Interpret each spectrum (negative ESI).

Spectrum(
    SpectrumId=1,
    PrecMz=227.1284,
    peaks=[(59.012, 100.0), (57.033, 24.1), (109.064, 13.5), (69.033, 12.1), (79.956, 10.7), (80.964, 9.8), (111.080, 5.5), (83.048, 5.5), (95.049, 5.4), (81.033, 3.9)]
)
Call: Tentative composition C12H19O4-. Retention time: 3.6 min. Energy setting: 60.

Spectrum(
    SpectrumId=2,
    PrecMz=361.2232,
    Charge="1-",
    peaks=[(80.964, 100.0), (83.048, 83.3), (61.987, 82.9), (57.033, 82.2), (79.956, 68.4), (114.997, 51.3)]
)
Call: Tentative composition C18H33O7-. This ion alone may not settle the call. Some main peaks are unassigned, so the spectrum may be mixed. Retention time: 3.5 min. Energy setting: 60.

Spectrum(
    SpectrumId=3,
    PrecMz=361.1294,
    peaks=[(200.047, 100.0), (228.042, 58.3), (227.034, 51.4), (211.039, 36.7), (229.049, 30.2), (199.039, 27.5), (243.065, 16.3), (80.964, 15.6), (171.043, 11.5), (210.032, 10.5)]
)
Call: Tentative composition C19H21O7-. This ion alone may not settle the call. Retention time: 3.6 min. Energy setting: 60.

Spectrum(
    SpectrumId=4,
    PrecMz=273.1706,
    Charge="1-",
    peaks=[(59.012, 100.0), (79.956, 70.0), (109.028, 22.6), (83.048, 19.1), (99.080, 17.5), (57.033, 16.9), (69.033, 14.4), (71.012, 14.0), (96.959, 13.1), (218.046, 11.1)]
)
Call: The ion is C14H25O5-. A better scan would help confirm this. Some main peaks are unassigned, so the spectrum may be mixed. Retention time: 3.8 min. Energy setting: 60.

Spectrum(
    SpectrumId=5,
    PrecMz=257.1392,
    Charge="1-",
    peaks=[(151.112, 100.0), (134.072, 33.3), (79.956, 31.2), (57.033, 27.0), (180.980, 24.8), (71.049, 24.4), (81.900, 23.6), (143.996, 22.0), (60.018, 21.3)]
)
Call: Tentative composition C13H21O5-. Some main peaks are unassigned, so the spectrum may be mixed. Retention time: 3.6 min. Energy setting: 60.

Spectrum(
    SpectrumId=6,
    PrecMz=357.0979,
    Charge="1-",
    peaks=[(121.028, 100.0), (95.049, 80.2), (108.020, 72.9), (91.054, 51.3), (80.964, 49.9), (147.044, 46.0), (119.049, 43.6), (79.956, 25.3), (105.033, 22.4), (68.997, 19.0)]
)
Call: Tentative composition C19H17O7-. Some main peaks are unassigned, so the spectrum may be mixed. Retention time: 3.8 min. Energy setting: 60.

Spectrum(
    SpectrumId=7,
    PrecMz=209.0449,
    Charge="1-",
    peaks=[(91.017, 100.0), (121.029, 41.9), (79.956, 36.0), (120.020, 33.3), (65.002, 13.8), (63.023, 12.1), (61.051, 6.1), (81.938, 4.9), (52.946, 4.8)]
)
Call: Ion C10H9O5-, likely [M-H]- of C10H10O5; structure open. Retention time: 3.6 min. Energy setting: 60.

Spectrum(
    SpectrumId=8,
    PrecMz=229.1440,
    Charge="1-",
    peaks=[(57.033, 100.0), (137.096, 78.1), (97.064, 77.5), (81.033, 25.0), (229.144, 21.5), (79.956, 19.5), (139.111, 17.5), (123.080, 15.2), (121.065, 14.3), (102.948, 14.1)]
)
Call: Tentative composition C12H21O4-. A better scan would help confirm this. Some main peaks are unassigned, so the spectrum may be mixed. Retention time: 3.5 min. Energy setting: 60.

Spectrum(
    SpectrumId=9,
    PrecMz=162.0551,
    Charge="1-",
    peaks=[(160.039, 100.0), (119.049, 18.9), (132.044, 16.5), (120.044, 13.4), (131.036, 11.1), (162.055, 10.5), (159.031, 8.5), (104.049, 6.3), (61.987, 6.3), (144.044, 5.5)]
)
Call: Neutral losses: CH2O to 132.044, C2H2O to 120.044, HNCO to 119.049. Formula: undetermined. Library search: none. Retention time: 3.3 min. Energy setting: 60.

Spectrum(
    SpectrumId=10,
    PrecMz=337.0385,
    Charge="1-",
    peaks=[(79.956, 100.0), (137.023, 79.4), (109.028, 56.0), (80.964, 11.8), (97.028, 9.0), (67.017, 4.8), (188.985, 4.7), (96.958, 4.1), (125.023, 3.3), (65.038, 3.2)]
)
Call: Ion C15H13O7S-, likely [M-H]- of C15H14O7S; structure open. Retention time: 3.8 min. Energy setting: 60.

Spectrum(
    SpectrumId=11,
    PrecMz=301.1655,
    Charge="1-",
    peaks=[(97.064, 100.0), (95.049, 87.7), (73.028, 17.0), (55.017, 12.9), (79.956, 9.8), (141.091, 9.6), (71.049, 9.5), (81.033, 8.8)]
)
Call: Ion C15H25O6-, likely [M-H]- of C15H26O6; structure open. Retention time: 3.7 min. Energy setting: 60.

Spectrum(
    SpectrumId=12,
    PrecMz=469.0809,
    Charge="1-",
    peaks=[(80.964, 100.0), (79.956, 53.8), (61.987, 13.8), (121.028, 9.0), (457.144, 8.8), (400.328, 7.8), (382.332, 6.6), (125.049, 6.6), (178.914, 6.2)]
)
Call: Reads as inorganic or metal-containing ion. (p = 0.80). Retention time: 3.2 min. Energy setting: 60.

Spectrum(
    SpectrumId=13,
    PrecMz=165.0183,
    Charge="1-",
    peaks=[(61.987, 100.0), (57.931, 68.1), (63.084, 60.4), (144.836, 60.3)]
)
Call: Reads as inorganic or metal-containing ion. (p = 0.65). Retention time: 3.5 min. Energy setting: 60.

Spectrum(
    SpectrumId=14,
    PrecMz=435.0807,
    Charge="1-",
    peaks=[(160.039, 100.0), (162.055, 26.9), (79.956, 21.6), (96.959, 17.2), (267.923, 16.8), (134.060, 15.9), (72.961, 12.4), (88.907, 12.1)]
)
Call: Reads as inorganic or metal-containing ion. A better scan would help confirm this. (p = 0.78). Retention time: 3.3 min. Energy setting: 60.

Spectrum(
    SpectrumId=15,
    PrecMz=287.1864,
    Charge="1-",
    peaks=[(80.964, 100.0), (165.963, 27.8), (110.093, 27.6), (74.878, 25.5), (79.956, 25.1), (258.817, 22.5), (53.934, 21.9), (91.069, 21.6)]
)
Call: Tentative composition C15H27O5-. Some main peaks are unassigned, so the spectrum may be mixed. Retention time: 3.5 min. Energy setting: 60.

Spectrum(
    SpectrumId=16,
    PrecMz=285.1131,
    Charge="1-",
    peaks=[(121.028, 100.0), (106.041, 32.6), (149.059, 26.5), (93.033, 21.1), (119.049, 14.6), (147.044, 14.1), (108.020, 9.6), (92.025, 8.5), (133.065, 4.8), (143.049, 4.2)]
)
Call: Tentative composition C17H17O4-. Retention time: 3.8 min. Energy setting: 60.

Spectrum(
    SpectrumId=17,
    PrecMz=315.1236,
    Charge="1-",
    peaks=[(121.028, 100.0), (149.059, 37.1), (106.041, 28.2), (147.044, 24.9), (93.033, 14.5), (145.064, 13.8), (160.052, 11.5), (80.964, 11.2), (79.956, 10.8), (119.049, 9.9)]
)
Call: Tentative composition C18H19O5-. Retention time: 3.7 min. Energy setting: 60.

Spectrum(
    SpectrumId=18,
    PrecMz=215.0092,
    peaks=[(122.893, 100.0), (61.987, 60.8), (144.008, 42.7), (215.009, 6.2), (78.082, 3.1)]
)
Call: Reads as inorganic or metal-containing ion. (p = 0.80) The spectrum may be mixed. Retention time: 3.6 min. Energy setting: 60.

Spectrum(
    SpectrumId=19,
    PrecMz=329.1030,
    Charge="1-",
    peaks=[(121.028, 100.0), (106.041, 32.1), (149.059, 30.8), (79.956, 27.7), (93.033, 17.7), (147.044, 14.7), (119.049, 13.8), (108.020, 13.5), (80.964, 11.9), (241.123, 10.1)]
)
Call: Ion C18H17O6-, likely [M-H]- of C18H18O6; structure open. Retention time: 3.8 min. Energy setting: 60.

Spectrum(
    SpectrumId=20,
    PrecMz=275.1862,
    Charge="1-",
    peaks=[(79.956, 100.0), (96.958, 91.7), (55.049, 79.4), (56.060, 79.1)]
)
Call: The ion is C14H27O5-. Some main peaks are unassigned, so the spectrum may be mixed. Retention time: 3.7 min. Energy setting: 60.

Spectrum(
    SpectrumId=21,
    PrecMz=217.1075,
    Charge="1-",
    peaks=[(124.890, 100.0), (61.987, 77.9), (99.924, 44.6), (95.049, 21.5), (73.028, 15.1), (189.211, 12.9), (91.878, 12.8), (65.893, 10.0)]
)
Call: Reads as inorganic or metal-containing ion. (p = 0.80). Retention time: 3.6 min. Energy setting: 60.

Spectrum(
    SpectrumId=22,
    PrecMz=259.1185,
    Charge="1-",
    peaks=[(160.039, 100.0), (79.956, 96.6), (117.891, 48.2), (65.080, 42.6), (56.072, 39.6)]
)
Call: Tentative composition C12H19O6-. Some main peaks are unassigned, so the spectrum may be mixed. Retention time: 3.3 min. Energy setting: 60.

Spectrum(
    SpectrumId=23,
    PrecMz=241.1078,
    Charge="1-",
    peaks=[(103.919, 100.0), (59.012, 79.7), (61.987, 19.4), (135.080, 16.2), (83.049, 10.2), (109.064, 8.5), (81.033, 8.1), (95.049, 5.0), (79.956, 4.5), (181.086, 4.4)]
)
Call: Reads as inorganic or metal-containing ion. A better scan would help confirm this. (p = 0.78). Retention time: 3.7 min. Energy setting: 60.

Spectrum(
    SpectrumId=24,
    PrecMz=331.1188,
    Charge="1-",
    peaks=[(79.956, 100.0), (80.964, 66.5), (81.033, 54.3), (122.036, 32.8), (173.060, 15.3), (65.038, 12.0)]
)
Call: Tentative composition C18H19O6-. This ion alone may not settle the call. Some main peaks are unassigned, so the spectrum may be mixed. Retention time: 3.4 min. Energy setting: 60.

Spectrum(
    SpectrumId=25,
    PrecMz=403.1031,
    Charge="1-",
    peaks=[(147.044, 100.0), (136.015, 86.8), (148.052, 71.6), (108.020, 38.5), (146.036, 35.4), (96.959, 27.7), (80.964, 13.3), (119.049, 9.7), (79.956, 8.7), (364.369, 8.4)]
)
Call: Tentative composition C20H19O9-. This ion alone may not settle the call. Retention time: 3.7 min. Energy setting: 60.

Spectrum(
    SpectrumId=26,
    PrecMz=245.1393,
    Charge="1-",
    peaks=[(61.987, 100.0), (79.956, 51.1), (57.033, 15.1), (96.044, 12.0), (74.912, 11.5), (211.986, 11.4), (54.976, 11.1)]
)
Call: Tentative composition C12H21O5-. Some main peaks are unassigned, so the spectrum may be mixed. Retention time: 3.2 min. Energy setting: 60.

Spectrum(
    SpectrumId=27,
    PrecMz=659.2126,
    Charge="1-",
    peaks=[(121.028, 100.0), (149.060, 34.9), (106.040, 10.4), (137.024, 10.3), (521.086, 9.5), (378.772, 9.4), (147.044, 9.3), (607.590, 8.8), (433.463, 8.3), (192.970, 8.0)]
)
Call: Tentative composition C36H35O12-. A better scan would help confirm this. Retention time: 3.8 min. Energy setting: 60.

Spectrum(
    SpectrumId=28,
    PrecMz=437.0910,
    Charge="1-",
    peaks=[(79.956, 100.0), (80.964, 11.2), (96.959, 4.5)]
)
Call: Reads as inorganic or metal-containing ion. (p = 0.80). Retention time: 3.6 min. Energy setting: 60.

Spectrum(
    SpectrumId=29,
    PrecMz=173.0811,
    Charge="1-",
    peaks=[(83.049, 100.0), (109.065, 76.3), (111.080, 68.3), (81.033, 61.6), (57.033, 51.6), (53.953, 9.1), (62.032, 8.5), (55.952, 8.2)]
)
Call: Ion C8H13O4-, likely [M-H]- of C8H14O4; structure open. Some main peaks are unassigned, so the spectrum may be mixed. Retention time: 3.7 min. Energy setting: 60.

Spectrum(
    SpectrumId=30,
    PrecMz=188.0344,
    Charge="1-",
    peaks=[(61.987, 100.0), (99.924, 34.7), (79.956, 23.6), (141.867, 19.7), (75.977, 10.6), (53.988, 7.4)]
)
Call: Reads as inorganic or metal-containing ion. (p = 0.65). Retention time: 3.4 min. Energy setting: 60.

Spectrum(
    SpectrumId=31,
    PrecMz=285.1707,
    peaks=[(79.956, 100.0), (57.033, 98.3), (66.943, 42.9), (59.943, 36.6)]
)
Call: Tentative composition C15H25O5-. A better scan would help confirm this. Some main peaks are unassigned, so the spectrum may be mixed. Retention time: 3.6 min. Energy setting: 60.

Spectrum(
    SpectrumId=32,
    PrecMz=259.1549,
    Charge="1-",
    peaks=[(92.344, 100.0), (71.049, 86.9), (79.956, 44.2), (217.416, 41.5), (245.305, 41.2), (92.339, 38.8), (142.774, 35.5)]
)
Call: Tentative composition C13H23O5-. Some main peaks are unassigned, so the spectrum may be mixed. Retention time: 3.4 min. Energy setting: 60.

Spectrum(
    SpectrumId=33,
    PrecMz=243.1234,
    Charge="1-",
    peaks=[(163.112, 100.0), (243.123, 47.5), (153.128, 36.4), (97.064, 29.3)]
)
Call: Tentative composition C12H19O5-. Retention time: 3.5 min. Energy setting: 60.

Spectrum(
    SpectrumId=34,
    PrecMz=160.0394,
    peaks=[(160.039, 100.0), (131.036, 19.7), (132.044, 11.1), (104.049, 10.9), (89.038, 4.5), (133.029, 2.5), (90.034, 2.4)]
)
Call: Neutral losses: HCN to 133.029, CO to 132.044. Formula: undetermined. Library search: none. Retention time: 3.3 min. Energy setting: 60.

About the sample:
Organism: Rattus norvegicus
Acquired on: Thermo Q Exactive Orbitrap
Run details: time: 2 weeks; material: feces; dose: 100 mg/kg body weight; health: CCl4-induced liver fibrosis; chromatography: Reversed phase; ACQUITY UPLC HSS T3 (100 x 2.1mm, 1.8um); sample source: Sily
Dataset: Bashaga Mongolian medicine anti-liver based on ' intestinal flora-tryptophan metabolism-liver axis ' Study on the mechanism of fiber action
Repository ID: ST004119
